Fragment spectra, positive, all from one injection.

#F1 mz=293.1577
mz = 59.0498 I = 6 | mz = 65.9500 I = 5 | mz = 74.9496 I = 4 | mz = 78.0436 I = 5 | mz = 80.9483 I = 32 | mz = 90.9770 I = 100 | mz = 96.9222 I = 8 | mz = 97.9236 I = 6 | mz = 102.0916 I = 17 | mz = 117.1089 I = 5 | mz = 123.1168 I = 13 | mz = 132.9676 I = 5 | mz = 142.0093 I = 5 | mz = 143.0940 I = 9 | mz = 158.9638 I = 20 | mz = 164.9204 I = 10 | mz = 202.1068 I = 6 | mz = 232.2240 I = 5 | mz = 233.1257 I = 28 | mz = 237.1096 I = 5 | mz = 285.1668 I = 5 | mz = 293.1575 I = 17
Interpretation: By mass alone: 123.1168 C9H15+, 102.0916 C5H12NO+. Observed at 2.6 min.

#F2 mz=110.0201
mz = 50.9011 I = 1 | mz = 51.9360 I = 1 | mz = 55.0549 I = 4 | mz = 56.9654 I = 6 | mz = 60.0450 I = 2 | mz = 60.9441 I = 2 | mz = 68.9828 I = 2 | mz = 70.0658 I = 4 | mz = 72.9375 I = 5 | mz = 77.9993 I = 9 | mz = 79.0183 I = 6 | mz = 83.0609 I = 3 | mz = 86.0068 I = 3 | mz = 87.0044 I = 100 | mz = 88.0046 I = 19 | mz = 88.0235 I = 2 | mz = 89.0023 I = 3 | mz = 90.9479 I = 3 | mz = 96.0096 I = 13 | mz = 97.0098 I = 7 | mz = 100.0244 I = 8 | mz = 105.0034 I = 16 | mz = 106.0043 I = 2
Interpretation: Likely magnesium adduct ion: MgC2H4N3O+. Observed at 2.7 min.

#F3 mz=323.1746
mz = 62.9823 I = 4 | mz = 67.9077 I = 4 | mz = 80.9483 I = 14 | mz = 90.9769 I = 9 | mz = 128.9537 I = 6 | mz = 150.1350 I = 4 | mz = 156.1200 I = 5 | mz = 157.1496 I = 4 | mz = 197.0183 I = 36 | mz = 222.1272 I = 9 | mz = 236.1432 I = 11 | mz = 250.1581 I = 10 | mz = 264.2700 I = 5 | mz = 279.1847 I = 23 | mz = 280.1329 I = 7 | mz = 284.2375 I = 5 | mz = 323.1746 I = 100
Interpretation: Tentative composition C20H23N2O2+. Observed at 2.8 min.

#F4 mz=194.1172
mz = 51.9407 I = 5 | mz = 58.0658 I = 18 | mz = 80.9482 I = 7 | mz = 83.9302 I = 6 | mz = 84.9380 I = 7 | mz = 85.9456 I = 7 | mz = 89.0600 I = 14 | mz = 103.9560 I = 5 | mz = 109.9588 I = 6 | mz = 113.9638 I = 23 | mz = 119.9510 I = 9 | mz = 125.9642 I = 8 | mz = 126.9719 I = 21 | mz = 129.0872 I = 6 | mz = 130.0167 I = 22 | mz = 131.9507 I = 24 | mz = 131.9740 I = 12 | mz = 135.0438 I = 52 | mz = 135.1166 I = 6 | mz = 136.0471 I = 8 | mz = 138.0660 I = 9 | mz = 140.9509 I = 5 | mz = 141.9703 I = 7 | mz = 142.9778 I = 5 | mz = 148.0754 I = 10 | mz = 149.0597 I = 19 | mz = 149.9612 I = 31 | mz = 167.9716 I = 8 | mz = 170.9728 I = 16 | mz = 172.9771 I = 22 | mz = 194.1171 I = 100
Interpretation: Composition C11H16NO2+; not identified further. A better scan would help confirm this. Observed at 2.9 min.

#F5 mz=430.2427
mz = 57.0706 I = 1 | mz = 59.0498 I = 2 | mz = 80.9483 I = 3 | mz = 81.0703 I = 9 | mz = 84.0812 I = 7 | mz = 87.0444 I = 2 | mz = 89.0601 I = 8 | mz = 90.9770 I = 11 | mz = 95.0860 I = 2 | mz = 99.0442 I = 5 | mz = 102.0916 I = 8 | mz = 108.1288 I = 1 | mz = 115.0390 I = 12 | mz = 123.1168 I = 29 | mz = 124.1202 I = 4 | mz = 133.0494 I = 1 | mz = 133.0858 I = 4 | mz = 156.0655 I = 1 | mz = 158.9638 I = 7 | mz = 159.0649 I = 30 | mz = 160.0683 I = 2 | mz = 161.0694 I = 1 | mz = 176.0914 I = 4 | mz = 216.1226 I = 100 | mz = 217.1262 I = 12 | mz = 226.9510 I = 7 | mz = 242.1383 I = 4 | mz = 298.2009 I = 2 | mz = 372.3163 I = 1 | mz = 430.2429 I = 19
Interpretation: [M+H]+ of C21H35NO8, probably COC(=O)CCC(=O)OCCN1C(C)(C)CC(OC(=O)CCC(=O)OC)CC1(C)C. Observed at 2.9 min.
Ranked candidates for C21H35NO8 [M+H]+: COC(=O)CCC(=O)OCCN1C(C)(C)CC(OC(=O)CCC(=O)OC)CC1(C)C: 77%; other: 23%
Peak formulas, by exact mass: m/z 81.0703 C6H9+; m/z 84.0812 C5H10N+ tetrahydropyridinium (piperidine type); m/z 89.0601 C4H9O2+ (*CCC(=O)OC); m/z 99.0442 C5H7O2+; m/z 102.0916 C5H12NO+; m/z 115.0390 C5H7O3+ (*C(=O)CCC(=O)OC); m/z 123.1168 C9H15+; m/z 159.0649 C7H11O4+ (*CCOC(=O)CCC(=O)OC); m/z 216.1226 C10H18NO4+; m/z 430.2429 precursor

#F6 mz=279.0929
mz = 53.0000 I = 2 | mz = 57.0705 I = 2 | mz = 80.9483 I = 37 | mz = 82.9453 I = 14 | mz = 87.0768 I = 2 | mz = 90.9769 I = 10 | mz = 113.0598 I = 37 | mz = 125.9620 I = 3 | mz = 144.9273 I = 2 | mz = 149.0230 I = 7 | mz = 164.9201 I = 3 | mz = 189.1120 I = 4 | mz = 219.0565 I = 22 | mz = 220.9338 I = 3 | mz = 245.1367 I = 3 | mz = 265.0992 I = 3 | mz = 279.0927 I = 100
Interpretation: Tentative composition C18H16OP+. Some main peaks are unassigned, so the spectrum may be mixed. Observed at 2.9 min.

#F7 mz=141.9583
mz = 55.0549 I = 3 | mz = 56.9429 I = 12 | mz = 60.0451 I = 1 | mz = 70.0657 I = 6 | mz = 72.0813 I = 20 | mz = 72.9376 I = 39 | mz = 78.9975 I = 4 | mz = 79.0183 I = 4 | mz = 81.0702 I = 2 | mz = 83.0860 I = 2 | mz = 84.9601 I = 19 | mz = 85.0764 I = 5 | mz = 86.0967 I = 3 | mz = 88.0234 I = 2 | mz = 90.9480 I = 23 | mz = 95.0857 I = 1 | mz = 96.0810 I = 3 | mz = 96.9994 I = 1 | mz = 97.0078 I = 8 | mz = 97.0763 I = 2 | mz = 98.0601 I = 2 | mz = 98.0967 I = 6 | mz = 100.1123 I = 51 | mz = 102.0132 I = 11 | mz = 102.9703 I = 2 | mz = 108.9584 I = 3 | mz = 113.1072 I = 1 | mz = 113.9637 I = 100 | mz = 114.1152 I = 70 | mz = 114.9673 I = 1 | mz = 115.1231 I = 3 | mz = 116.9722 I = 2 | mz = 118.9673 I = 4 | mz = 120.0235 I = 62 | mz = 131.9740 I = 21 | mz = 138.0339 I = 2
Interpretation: Reads as inorganic or metal-containing ion. Observed at 2.8 min.

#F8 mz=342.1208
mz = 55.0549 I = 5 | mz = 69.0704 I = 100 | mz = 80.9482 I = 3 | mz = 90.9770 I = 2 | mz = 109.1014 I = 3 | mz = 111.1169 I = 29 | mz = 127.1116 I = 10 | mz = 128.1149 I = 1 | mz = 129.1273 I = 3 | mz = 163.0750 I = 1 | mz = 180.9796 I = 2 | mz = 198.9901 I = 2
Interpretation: By mass alone: 127.1116 C8H15O+, 111.1169 C8H15+. Observed at 2.6 min.

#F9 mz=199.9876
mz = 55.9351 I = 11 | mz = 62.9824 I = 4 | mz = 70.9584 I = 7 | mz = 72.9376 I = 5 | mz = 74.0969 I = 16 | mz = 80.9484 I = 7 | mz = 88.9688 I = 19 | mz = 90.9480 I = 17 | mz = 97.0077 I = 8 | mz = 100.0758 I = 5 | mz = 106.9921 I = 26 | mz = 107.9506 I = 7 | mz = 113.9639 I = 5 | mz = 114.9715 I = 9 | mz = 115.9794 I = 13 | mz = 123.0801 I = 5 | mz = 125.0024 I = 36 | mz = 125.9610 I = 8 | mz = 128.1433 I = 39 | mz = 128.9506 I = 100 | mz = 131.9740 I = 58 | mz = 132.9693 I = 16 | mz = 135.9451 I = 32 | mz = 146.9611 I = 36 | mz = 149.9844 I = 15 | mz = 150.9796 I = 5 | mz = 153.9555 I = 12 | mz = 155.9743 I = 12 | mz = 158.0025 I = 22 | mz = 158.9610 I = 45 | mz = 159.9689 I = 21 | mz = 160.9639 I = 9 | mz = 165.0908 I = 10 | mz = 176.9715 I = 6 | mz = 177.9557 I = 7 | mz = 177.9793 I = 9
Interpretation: Reads as inorganic or metal-containing ion. Observed at 2.6 min.

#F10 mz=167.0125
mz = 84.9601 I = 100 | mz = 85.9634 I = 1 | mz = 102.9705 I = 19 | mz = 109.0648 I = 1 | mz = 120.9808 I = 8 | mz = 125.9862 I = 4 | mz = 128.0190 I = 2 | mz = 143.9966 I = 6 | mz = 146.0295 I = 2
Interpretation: Reads as inorganic or metal-containing ion. Observed at 2.7 min.

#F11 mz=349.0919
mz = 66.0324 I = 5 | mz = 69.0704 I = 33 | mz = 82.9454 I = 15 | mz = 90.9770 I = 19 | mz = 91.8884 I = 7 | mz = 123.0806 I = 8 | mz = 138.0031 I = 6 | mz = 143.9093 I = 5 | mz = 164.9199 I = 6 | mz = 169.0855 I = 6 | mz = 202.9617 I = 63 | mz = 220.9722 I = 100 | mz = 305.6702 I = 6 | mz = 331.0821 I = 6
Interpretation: Ion C12H22NaO8S+, likely [M+Na]+ of C12H22O8S; structure open. Observed at 2.6 min.
Peak formulas, by exact mass: m/z 69.0704 C5H9+; m/z 123.0806 C8H11O+; m/z 169.0855 C9H13O3+; m/z 202.9617 C4H4NaO6S+; m/z 220.9722 C4H6NaO7S+; m/z 331.0821 C12H20NaO7S+

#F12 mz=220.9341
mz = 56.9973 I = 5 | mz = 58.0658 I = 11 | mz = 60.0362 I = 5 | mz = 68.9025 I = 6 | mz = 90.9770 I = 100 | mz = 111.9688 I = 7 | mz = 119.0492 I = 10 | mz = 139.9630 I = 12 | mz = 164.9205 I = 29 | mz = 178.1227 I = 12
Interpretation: Reads as inorganic or metal-containing ion. Observed at 2.7 min.

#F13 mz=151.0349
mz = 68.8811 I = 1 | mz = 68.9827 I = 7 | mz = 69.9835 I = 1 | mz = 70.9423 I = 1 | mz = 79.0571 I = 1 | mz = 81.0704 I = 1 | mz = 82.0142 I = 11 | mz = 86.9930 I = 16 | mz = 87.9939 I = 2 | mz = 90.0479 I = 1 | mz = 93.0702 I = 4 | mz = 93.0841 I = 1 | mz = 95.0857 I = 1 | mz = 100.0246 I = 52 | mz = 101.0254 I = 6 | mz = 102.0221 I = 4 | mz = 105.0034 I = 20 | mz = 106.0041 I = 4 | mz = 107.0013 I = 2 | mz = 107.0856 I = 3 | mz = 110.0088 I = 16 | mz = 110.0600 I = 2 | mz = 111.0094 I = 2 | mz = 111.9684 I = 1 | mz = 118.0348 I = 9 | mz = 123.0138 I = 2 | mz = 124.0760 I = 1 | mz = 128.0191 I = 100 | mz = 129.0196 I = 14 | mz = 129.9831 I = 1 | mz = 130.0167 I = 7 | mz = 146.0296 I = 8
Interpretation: Likely magnesium adduct ion: MgC5H7N2O2+. Observed at 2.6 min.

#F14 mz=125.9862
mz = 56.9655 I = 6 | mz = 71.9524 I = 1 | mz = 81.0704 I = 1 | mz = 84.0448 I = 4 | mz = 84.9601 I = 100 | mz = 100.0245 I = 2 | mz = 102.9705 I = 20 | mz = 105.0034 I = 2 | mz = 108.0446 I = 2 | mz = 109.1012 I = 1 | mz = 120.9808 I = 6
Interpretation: Likely calcium adduct ion: CaC3H4NO2+. Observed at 2.6 min.

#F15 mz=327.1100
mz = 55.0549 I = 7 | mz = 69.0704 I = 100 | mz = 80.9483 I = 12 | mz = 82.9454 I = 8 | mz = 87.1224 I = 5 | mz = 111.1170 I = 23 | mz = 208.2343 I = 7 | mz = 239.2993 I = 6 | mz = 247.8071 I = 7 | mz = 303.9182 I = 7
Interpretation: Ion C12H23O8S+, likely [M+H]+ of C12H22O8S; structure open. Another ion of the same compound would help confirm this. Observed at 2.6 min.
Peak formulas, by exact mass: m/z 55.0549 C4H7+; m/z 69.0704 C5H9+; m/z 111.1170 C8H15+

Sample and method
Sample origin: Homo sapiens
MS platform: Q Exactive
Sample: material: blood plasma
Data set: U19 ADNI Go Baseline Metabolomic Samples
